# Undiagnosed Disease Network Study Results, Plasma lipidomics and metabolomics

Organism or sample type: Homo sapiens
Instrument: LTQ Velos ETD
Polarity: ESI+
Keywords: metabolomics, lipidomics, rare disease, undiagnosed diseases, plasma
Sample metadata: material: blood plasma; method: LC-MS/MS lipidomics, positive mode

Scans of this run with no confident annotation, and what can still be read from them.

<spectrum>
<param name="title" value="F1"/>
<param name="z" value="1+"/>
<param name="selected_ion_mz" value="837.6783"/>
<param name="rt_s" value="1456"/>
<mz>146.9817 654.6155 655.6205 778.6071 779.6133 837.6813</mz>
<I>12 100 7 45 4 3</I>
<label>"C2H5NaO4P+" "" "" "C44H86NNaO6P+ (C3H9N lost)" "" "C47H95N2NaO6P+ precursor"</label>
</spectrum>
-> Probably SM 42:1;O2, C47H95N2O6P, as [M+Na]+. (p = 0.83)

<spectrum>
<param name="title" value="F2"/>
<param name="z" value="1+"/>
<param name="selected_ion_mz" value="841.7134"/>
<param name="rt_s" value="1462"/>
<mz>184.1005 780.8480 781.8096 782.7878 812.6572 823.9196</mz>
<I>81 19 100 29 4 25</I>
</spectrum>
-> Ion formula probably C49H98N2O6P+. A better scan would help confirm this. Some main peaks are unassigned, so the spectrum may be mixed.

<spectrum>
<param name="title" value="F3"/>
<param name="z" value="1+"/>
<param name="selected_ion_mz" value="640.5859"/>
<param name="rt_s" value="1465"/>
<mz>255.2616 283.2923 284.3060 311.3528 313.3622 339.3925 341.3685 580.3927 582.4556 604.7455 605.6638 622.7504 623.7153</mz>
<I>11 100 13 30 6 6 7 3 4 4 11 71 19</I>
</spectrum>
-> Ion formula probably C39H78NO5+. Some main peaks are unassigned, so the spectrum may be mixed.

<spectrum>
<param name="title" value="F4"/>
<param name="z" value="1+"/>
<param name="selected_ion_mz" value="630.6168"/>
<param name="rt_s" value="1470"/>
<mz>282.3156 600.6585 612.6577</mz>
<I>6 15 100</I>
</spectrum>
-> Composition C42H80NO2+; not identified further. A better scan would help confirm this. Some main peaks are unassigned, so the spectrum may be mixed.

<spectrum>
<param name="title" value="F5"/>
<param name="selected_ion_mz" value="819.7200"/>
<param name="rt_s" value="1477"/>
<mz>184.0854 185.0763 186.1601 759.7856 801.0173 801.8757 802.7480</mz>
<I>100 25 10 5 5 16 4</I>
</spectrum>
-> A weak lead: SM 42:0;O2, C47H97N2O6P, [M+H]+. What was isolated is the M+2 isotope of that ion. (p = 0.55)

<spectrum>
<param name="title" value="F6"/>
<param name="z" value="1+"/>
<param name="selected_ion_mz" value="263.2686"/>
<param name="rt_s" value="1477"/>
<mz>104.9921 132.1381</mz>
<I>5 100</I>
<label>"" "C7H18NO+ (C7H17NO lost)"</label>
</spectrum>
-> Ion formula probably C14H35N2O2+. (p = 0.74)

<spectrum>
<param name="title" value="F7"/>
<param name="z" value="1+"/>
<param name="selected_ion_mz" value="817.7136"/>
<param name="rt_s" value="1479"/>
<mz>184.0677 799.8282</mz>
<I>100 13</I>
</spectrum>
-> Ion formula probably C47H98N2O6P+. A better scan would help confirm this.

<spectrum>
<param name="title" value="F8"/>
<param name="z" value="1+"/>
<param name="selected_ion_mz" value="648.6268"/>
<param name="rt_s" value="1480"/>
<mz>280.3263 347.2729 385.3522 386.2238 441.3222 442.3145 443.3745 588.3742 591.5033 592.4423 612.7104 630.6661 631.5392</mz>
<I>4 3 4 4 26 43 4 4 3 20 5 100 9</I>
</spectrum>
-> Composition C42H82NO3+; not identified further. A better scan would help confirm this.
